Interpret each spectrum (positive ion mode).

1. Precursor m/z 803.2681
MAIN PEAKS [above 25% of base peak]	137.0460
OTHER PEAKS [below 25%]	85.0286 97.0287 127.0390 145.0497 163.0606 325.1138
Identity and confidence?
Low-mass fragments fit 163.0606 C6H11O5+, 145.0497 C6H9O4+, 137.0460 C5H5N4O+, 127.0390 C6H7O3+, 85.0286 C4H5O2+. Retention time: 21 s.

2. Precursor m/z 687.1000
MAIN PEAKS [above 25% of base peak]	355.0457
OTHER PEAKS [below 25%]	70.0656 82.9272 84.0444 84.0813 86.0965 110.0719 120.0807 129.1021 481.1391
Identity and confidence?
Low-mass fragments fit 129.1021 C6H13N2O+, 120.0807 C8H10N+, 86.0965 C5H12N+, 84.0813 C5H10N+, 84.0444 C4H6NO+, 70.0656 C4H8N+. Retention time: 215 s.

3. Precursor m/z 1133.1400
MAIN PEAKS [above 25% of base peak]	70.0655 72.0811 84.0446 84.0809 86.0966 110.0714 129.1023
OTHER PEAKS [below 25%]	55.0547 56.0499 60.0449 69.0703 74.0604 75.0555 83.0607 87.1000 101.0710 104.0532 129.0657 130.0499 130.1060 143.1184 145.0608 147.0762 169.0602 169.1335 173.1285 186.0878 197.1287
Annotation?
Low-mass fragments fit 169.1335 C9H17N2O+, 145.0608 C5H9N2O3+, 143.1184 C7H15N2O+, 130.0499 C5H8NO3+, 129.1023 C6H13N2O+, 129.0657 C5H9N2O2+, 110.0714 C5H8N3+, 101.0710 C4H9N2O+, 86.0966 C5H12N+, 84.0809 C5H10N+, 84.0446 C4H6NO+, 83.0607 C4H7N2+, 74.0604 C3H8NO+, 72.0811 C4H10N+, 70.0655 C4H8N+, 69.0703 C5H9+, 60.0449 C2H6NO+, 56.0499 C3H6N+, 55.0547 C4H7+. Retention time: 218 s.

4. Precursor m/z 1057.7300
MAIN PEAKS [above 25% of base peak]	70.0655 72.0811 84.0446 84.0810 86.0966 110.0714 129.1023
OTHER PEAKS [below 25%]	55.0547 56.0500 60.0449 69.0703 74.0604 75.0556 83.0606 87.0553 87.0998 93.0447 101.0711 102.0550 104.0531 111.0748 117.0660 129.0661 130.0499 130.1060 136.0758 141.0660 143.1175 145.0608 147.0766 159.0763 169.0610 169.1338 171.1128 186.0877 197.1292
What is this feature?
Low-mass fragments fit 169.1338 C9H17N2O+, 147.0766 C5H11N2O3+, 145.0608 C5H9N2O3+, 130.0499 C5H8NO3+, 129.1023 C6H13N2O+, 129.0661 C5H9N2O2+, 110.0714 C5H8N3+, 101.0711 C4H9N2O+, 86.0966 C5H12N+, 84.0810 C5H10N+, 84.0446 C4H6NO+, 75.0556 C2H7N2O+, 74.0604 C3H8NO+, 72.0811 C4H10N+, 70.0655 C4H8N+, 69.0703 C5H9+, 60.0449 C2H6NO+, 56.0500 C3H6N+, 55.0547 C4H7+. Retention time: 219 s.

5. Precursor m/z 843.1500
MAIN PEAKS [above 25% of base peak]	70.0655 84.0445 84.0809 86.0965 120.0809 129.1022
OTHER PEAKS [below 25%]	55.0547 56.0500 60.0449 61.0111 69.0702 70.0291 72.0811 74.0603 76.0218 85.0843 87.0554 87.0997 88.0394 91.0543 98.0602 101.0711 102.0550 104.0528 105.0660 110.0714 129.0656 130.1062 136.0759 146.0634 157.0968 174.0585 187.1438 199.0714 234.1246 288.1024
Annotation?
Low-mass fragments fit 136.0759 C8H10NO+, 129.1022 C6H13N2O+, 120.0809 C8H10N+, 110.0714 C5H8N3+, 102.0550 C4H8NO2+, 101.0711 C4H9N2O+, 88.0394 C3H6NO2+, 87.0554 C3H7N2O+, 86.0965 C5H12N+, 84.0809 C5H10N+, 84.0445 C4H6NO+, 74.0603 C3H8NO+, 72.0811 C4H10N+, 70.0655 C4H8N+, 70.0291 C3H4NO+, 69.0702 C5H9+, 60.0449 C2H6NO+, 56.0500 C3H6N+. Retention time: 237 s.

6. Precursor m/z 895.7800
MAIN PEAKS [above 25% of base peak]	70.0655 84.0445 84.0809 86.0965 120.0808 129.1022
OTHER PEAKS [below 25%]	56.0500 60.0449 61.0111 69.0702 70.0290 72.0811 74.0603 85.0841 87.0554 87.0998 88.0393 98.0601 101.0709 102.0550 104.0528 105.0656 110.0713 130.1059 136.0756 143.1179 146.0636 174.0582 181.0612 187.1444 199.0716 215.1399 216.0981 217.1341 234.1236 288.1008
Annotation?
Low-mass fragments fit 136.0756 C8H10NO+, 129.1022 C6H13N2O+, 120.0808 C8H10N+, 110.0713 C5H8N3+, 105.0656 C3H9N2O2+, 102.0550 C4H8NO2+, 101.0709 C4H9N2O+, 98.0601 C5H8NO+, 88.0393 C3H6NO2+, 87.0554 C3H7N2O+, 86.0965 C5H12N+, 84.0809 C5H10N+, 84.0445 C4H6NO+, 74.0603 C3H8NO+, 72.0811 C4H10N+, 70.0655 C4H8N+, 69.0702 C5H9+, 60.0449 C2H6NO+, 56.0500 C3H6N+. Retention time: 239 s.

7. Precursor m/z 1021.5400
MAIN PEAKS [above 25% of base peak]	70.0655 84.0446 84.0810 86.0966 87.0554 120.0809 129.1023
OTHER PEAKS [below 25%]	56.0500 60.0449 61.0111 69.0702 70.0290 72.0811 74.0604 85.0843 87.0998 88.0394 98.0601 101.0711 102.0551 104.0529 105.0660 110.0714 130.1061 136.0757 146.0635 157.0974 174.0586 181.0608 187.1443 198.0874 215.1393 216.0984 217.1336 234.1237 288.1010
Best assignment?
Low-mass fragments fit 136.0757 C8H10NO+, 129.1023 C6H13N2O+, 120.0809 C8H10N+, 110.0714 C5H8N3+, 105.0660 C3H9N2O2+, 102.0551 C4H8NO2+, 101.0711 C4H9N2O+, 98.0601 C5H8NO+, 87.0554 C3H7N2O+, 86.0966 C5H12N+, 84.0810 C5H10N+, 84.0446 C4H6NO+, 74.0604 C3H8NO+, 72.0811 C4H10N+, 70.0655 C4H8N+, 69.0702 C5H9+, 60.0449 C2H6NO+, 56.0500 C3H6N+. Retention time: 243 s.

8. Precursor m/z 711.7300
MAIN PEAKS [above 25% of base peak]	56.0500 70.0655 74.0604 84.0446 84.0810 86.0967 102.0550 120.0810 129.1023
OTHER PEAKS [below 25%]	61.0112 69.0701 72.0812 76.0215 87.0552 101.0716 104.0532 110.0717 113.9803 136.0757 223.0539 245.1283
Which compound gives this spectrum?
Low-mass fragments fit 136.0757 C8H10NO+, 129.1023 C6H13N2O+, 120.0810 C8H10N+, 110.0717 C5H8N3+, 102.0550 C4H8NO2+, 101.0716 C4H9N2O+, 87.0552 C3H7N2O+, 86.0967 C5H12N+, 84.0810 C5H10N+, 84.0446 C4H6NO+, 74.0604 C3H8NO+, 72.0812 C4H10N+, 70.0655 C4H8N+, 69.0701 C5H9+, 56.0500 C3H6N+. Retention time: 244 s.

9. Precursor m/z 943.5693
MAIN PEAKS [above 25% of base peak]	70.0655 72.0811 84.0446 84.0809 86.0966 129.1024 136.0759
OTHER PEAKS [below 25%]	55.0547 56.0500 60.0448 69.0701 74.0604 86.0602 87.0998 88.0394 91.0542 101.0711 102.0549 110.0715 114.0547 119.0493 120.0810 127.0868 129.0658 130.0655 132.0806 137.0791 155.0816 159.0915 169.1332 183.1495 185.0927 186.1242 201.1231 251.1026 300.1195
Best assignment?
Low-mass fragments fit 159.0915 C10H11N2+, 155.0816 C7H11N2O2+, 136.0759 C8H10NO+, 130.0655 C9H8N+, 129.1024 C6H13N2O+, 129.0658 C5H9N2O2+, 127.0868 C6H11N2O+, 120.0810 C8H10N+, 110.0715 C5H8N3+, 102.0549 C4H8NO2+, 101.0711 C4H9N2O+, 91.0542 C7H7+, 86.0966 C5H12N+, 86.0602 C4H8NO+, 84.0809 C5H10N+, 84.0446 C4H6NO+, 74.0604 C3H8NO+, 72.0811 C4H10N+, 70.0655 C4H8N+, 60.0448 C2H6NO+, 56.0500 C3H6N+, 55.0547 C4H7+. Retention time: 249 s.

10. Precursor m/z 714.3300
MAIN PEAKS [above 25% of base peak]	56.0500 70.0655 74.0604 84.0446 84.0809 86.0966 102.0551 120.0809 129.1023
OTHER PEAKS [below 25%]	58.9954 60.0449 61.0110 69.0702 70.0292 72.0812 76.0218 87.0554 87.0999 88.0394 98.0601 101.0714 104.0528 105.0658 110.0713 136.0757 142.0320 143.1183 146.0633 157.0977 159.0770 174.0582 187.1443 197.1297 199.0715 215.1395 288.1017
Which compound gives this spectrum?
Low-mass fragments fit 136.0757 C8H10NO+, 129.1023 C6H13N2O+, 120.0809 C8H10N+, 110.0713 C5H8N3+, 102.0551 C4H8NO2+, 101.0714 C4H9N2O+, 88.0394 C3H6NO2+, 87.0554 C3H7N2O+, 86.0966 C5H12N+, 84.0809 C5H10N+, 84.0446 C4H6NO+, 74.0604 C3H8NO+, 72.0812 C4H10N+, 70.0655 C4H8N+, 56.0500 C3H6N+. Retention time: 254 s.

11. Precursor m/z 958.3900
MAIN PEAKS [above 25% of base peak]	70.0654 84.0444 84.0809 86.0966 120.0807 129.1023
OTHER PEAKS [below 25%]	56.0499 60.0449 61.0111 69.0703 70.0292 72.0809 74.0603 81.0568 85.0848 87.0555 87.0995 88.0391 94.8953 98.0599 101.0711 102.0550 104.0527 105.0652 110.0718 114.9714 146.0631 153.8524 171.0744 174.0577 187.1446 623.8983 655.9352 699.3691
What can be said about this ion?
Low-mass fragments fit 129.1023 C6H13N2O+, 120.0807 C8H10N+, 110.0718 C5H8N3+, 102.0550 C4H8NO2+, 101.0711 C4H9N2O+, 87.0555 C3H7N2O+, 86.0966 C5H12N+, 84.0809 C5H10N+, 84.0444 C4H6NO+, 74.0603 C3H8NO+, 72.0809 C4H10N+, 70.0654 C4H8N+, 69.0703 C5H9+, 56.0499 C3H6N+. Retention time: 254 s.

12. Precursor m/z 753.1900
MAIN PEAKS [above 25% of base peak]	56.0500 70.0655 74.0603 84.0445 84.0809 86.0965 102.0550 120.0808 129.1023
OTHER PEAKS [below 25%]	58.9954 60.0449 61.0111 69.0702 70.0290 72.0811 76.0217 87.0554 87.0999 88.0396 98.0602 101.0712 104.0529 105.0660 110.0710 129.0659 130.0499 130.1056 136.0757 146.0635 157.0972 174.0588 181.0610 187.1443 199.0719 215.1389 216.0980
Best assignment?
Low-mass fragments fit 157.0972 C7H13N2O2+, 136.0757 C8H10NO+, 129.1023 C6H13N2O+, 120.0808 C8H10N+, 110.0710 C5H8N3+, 102.0550 C4H8NO2+, 101.0712 C4H9N2O+, 87.0554 C3H7N2O+, 86.0965 C5H12N+, 84.0809 C5H10N+, 84.0445 C4H6NO+, 74.0603 C3H8NO+, 72.0811 C4H10N+, 70.0655 C4H8N+, 69.0702 C5H9+, 56.0500 C3H6N+. Retention time: 255 s.

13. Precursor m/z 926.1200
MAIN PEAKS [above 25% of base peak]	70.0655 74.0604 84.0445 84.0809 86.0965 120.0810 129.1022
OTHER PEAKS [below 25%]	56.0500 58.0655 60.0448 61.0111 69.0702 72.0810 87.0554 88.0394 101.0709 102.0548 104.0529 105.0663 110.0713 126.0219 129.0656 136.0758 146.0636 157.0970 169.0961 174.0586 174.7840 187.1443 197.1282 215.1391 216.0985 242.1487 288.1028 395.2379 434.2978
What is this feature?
Low-mass fragments fit 136.0758 C8H10NO+, 129.1022 C6H13N2O+, 120.0810 C8H10N+, 110.0713 C5H8N3+, 102.0548 C4H8NO2+, 101.0709 C4H9N2O+, 87.0554 C3H7N2O+, 86.0965 C5H12N+, 84.0809 C5H10N+, 84.0445 C4H6NO+, 74.0604 C3H8NO+, 72.0810 C4H10N+, 70.0655 C4H8N+, 69.0702 C5H9+, 56.0500 C3H6N+. Retention time: 255 s.

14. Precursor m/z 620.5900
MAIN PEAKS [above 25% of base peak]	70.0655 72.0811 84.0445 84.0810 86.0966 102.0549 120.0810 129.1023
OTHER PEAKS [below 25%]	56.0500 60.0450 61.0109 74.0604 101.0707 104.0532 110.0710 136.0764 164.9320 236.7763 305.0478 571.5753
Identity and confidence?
Low-mass fragments fit 136.0764 C8H10NO+, 129.1023 C6H13N2O+, 120.0810 C8H10N+, 110.0710 C5H8N3+, 102.0549 C4H8NO2+, 101.0707 C4H9N2O+, 86.0966 C5H12N+, 84.0810 C5H10N+, 84.0445 C4H6NO+, 74.0604 C3H8NO+, 72.0811 C4H10N+, 70.0655 C4H8N+, 60.0450 C2H6NO+, 56.0500 C3H6N+. Retention time: 262 s.

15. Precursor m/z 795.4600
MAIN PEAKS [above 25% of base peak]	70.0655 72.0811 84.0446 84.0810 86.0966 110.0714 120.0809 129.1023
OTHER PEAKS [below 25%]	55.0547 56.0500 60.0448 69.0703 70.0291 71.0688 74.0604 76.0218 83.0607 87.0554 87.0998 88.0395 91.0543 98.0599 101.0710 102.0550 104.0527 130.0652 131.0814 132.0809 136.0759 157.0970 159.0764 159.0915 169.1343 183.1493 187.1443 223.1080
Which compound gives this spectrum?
Low-mass fragments fit 159.0915 C10H11N2+, 136.0759 C8H10NO+, 131.0814 C5H11N2O2+, 130.0652 C9H8N+, 129.1023 C6H13N2O+, 120.0809 C8H10N+, 110.0714 C5H8N3+, 102.0550 C4H8NO2+, 101.0710 C4H9N2O+, 87.0554 C3H7N2O+, 86.0966 C5H12N+, 84.0810 C5H10N+, 84.0446 C4H6NO+, 74.0604 C3H8NO+, 72.0811 C4H10N+, 70.0655 C4H8N+, 69.0703 C5H9+, 60.0448 C2H6NO+, 56.0500 C3H6N+, 55.0547 C4H7+. Retention time: 269 s.

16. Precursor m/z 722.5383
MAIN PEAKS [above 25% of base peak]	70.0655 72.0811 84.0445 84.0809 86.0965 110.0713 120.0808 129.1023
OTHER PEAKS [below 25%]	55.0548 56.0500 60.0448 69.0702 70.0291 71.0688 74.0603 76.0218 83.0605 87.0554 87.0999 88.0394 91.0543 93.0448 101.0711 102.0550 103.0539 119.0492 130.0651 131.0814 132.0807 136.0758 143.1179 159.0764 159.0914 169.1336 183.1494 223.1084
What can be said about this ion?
Low-mass fragments fit 159.0914 C10H11N2+, 136.0758 C8H10NO+, 131.0814 C5H11N2O2+, 130.0651 C9H8N+, 129.1023 C6H13N2O+, 120.0808 C8H10N+, 110.0713 C5H8N3+, 102.0550 C4H8NO2+, 87.0554 C3H7N2O+, 86.0965 C5H12N+, 84.0809 C5H10N+, 84.0445 C4H6NO+, 74.0603 C3H8NO+, 72.0811 C4H10N+, 70.0655 C4H8N+, 60.0448 C2H6NO+, 56.0500 C3H6N+, 55.0548 C4H7+. Retention time: 271 s.

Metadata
Sample origin: Mus musculus
MS platform: Q Exactive
Study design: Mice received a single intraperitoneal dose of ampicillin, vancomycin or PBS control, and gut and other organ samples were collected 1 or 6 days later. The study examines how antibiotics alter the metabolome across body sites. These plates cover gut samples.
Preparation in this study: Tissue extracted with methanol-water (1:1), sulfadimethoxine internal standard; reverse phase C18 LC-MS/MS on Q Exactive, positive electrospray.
This injection: extract: methanol-water (1:1); method: reverse phase C18, positive ESI, Q Exactive; material: liver
Title: ABX 3D Mouse Plates 1-16
Keywords: 3DMouse
